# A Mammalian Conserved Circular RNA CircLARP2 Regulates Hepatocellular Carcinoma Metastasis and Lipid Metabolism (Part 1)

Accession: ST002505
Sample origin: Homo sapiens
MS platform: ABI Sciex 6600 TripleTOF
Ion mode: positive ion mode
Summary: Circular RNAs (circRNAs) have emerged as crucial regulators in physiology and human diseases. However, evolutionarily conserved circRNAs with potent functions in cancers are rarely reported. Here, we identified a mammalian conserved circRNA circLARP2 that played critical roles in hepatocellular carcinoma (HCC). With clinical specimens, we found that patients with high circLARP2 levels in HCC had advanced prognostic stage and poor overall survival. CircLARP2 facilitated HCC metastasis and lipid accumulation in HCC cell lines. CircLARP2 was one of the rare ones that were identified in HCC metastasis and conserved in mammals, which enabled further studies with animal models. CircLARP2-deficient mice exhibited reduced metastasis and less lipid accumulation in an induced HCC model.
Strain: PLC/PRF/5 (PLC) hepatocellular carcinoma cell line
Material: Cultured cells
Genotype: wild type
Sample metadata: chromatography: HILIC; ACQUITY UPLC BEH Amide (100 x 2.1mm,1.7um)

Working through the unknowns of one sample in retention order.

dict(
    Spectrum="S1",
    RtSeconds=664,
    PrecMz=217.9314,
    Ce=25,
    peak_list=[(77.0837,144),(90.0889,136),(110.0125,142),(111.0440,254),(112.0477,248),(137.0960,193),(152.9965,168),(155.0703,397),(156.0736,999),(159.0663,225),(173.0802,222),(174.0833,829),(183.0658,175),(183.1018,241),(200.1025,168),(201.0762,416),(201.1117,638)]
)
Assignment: Formula: undetermined. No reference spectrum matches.

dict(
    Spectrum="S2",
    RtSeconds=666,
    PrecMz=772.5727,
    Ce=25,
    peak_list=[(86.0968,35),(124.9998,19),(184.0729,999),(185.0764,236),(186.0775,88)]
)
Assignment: Best ion formula, uncertain: C43H81NO8P+. The spectrum may be mixed.

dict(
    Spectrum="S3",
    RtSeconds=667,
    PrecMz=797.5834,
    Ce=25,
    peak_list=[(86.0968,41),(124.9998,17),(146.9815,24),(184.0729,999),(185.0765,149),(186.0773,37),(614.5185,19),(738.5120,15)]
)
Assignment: Best ion formula, uncertain: C45H83NO8P+. The spectrum may be mixed.
